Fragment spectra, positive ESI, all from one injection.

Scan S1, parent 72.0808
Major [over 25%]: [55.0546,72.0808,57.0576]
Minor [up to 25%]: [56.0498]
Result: Composition C4H10N+; not identified further. Possibly formed in the source. (p = 1.00). RT 0.4 min.
Peaks: 72.0808 C4H10N+ precursor; 56.0498 C3H6N+ loss of CH4; 55.0546 C4H7+ loss of NH3

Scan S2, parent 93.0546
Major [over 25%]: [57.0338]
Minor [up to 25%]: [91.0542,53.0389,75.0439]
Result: [M+H]+ of C3H8O3, probably Glycerol, OCC(O)CO. Likely class: Organooxygen compounds. (p = 0.76). RT 0.4 min.
Possible structures for C3H8O3 [M+H]+ (probability): Glycerol, OCC(O)CO, p=0.76; something else, p=0.24
Peaks: 75.0439 C3H7O2+ loss of H2O; 57.0338 C3H5O+ loss of 2 H2O

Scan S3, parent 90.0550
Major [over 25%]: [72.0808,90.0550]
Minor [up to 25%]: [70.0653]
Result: Best ion formula, uncertain: C3H8NO2+. Possibly formed in the source. Much of the strong signal is not assigned to this ion. RT 0.4 min.

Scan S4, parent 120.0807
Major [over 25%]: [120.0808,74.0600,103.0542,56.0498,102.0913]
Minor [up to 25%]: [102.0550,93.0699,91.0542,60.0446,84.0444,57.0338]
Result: Composition C8H10N+; not identified further. RT 0.4 min.

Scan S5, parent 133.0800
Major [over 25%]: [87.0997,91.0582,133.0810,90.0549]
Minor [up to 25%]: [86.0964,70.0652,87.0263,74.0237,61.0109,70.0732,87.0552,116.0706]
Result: Composition C4H10N3O2+; not identified further. The selected precursor is its M+1 isotope peak. RT 0.4 min.

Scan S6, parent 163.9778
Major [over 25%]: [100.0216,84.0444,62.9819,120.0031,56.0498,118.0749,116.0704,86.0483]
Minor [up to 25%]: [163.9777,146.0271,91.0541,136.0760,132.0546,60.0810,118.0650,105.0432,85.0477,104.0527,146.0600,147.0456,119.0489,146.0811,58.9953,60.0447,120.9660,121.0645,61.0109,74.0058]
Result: Composition C2H7KNO3S+; not identified further. This ion alone may not settle the call. Much of the strong signal is not assigned to this ion. RT 0.4 min.

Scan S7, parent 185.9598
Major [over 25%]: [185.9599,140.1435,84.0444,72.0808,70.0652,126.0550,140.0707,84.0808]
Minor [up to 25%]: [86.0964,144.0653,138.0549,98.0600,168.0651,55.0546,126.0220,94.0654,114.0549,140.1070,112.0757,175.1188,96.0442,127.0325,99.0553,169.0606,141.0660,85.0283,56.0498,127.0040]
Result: No confident match or formula. RT 0.4 min.

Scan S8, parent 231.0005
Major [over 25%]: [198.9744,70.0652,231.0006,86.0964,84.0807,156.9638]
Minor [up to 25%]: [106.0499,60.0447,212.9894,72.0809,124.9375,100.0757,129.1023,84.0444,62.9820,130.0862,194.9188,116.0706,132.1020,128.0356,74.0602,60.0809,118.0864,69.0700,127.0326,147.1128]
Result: Mass differences fit H2O to 212.9894, CH4O to 198.9744. RT 0.4 min.

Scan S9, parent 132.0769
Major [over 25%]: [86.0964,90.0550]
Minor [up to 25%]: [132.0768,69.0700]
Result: Composition C4H10N3O2+; not identified further. Much of the strong signal is not assigned to this ion. RT 0.5 min.

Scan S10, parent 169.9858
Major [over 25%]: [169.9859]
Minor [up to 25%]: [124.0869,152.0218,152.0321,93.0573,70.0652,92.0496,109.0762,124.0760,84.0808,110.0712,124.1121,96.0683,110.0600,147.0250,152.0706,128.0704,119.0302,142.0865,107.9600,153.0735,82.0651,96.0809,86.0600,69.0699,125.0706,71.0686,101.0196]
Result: No annotation. RT 0.5 min.

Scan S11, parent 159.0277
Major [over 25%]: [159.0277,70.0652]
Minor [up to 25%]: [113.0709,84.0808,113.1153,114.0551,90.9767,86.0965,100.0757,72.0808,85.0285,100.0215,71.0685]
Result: Unassigned. RT 0.5 min.

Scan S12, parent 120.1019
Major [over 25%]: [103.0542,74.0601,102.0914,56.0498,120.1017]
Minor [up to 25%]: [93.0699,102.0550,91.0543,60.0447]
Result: Composition C5H14NO2+; not identified further. This scan alone may not settle the call. (p = 0.97). RT 0.5 min.
Peaks: 120.1017 C5H14NO2+ precursor; 102.0914 C5H12NO+ loss of H2O; 74.0601 C3H8NO+ loss of C2H6O; 60.0447 C2H6NO+ loss of C3H8O; 56.0498 C3H6N+ loss of C2H8O2

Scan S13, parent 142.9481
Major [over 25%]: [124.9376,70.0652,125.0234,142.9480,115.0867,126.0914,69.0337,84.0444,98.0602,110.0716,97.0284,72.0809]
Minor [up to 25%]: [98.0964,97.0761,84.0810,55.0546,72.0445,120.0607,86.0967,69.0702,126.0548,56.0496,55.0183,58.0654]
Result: Mass differences fit H2O to 124.9376. RT 0.5 min.

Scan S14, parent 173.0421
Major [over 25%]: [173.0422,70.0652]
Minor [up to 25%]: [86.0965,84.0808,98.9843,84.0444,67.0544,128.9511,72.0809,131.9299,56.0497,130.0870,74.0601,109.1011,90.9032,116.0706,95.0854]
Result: Unassigned. RT 0.5 min.

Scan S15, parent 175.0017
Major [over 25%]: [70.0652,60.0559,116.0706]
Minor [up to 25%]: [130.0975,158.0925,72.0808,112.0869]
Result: Not annotated. RT 0.5 min.

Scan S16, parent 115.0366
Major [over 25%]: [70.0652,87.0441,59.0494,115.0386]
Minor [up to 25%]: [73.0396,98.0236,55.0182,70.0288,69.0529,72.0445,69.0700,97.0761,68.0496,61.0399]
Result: Small ions: 73.0396 C2H5N2O+, 70.0288 C3H4NO+, 59.0494 C3H7O+. RT 0.5 min.

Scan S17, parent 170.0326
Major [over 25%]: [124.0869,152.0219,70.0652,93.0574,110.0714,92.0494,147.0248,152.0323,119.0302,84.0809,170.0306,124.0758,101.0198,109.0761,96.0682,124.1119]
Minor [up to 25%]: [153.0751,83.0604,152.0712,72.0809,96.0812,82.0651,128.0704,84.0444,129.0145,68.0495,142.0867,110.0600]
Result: Composition C4H9KN3O2+; not identified further. This ion alone may not settle the call. RT 0.5 min.

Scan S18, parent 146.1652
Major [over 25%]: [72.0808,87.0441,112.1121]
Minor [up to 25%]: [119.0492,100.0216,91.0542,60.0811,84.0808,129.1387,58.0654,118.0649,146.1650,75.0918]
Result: [M+H]+ of C7H19N3, probably spermidine, NCCCCNCCCN. RT 0.5 min.

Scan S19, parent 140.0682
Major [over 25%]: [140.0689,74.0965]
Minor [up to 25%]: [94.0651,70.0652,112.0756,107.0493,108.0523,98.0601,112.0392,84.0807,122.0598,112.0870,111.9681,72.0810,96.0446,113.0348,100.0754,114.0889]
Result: Best ion formula, uncertain: C5H11NNaO2+. RT 0.5 min.

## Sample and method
Source: Mus musculus
Acquired on: Q Exactive
This injection: time: 12 days post infection; health: healthy; distance from anus: 15 cm; material: small intestine tissue; treatment: uninfected control; setting: ileum; method: C8 reverse phase, positive mode, Q Exactive ddMS2
Dataset: Mice GIMap Small-Intestine Positive
